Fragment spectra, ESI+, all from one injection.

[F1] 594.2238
60.0452	17
71.0499	2
85.0290	11	C4H5O2+
88.0399	4
90.0554	4
106.0503	100
127.0386	4
129.0547	8	C6H9O3+
145.0495	7	C6H9O4+
147.0651	5	C6H11O4+
163.0601	5	C6H11O5+
252.1082	1
273.0980	2
309.1180	3
ID: Composition C21H40NO18+; not identified further. Likely class: Organooxygen compounds. A better scan would help confirm this. (p = 0.91). Observed at 1.8 min.

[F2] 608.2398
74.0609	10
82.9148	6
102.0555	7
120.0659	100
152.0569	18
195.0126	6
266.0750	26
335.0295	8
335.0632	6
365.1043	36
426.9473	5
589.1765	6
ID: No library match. No formula scored well. Fragments with one fitting formula: 120.0659 C4H10NO3+, 102.0555 C4H8NO2+. Observed at 1.9 min.

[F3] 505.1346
94.9721	1
156.0656	2
253.0485	2
317.0847	6
343.0810	11	C18H15O7+
373.0890	2
385.0926	3	C20H17O8+
405.9628	2
415.1022	10	C21H19O9+ (loss of C3H6O3)
487.1203	5
488.5357	2
505.1338	100	C24H25O12+ (precursor)
ID: Ion formula probably C24H25O12+. (p = 0.80). Observed at 1.9 min.

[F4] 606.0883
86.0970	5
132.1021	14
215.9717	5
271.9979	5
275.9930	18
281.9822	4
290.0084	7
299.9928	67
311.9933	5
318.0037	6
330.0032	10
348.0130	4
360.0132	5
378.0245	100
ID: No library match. No formula scored well. Fragments with one fitting formula: 132.1021 C6H14NO2+, 86.0970 C5H12N+. Observed at 1.9 min.

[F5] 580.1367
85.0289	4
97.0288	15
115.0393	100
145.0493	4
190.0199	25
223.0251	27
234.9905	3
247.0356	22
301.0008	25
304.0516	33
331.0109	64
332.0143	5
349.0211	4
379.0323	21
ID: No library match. No formula scored well. Fragments with one fitting formula: 115.0393 C5H7O3+, 97.0288 C5H5O2+. Observed at 2.3 min.

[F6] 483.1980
85.0291	3
138.0914	14	C8H12NO+
156.0657	9	C7H10NO3+
166.0867	24	C9H12NO2+
257.0081	2
262.1073	8	C14H16NO4+
267.1134	8
276.1231	9	C15H18NO4+
285.1239	25	C16H17N2O3+
303.1344	18	C16H19N2O4+
304.1176	13	C16H18NO5+
321.1447	100	C16H21N2O5+
335.0192	8
344.1207	2
ID: Likely formula C22H30N2O10 ([M+H]+, ion C22H31N2O10+). (p = 0.88). Observed at 2.4 min.

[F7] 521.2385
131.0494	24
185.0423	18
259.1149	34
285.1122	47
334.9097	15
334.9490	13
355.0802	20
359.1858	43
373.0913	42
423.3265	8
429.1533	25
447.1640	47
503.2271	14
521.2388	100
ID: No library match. No formula scored well. Precursor loses H2O to 503.2271, C6H10O5 to 359.1858. Observed at 3.4 min.

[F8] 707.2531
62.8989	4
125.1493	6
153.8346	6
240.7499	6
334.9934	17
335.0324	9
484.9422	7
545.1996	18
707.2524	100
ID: Composition C32H44NaO16+; not identified further. Observed at 3.7 min.

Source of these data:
Organism or sample type: Anemone
Acquired on: Orbitrap Fusion
Sample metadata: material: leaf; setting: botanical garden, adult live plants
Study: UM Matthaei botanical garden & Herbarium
Keywords: Plant peptides
MassIVE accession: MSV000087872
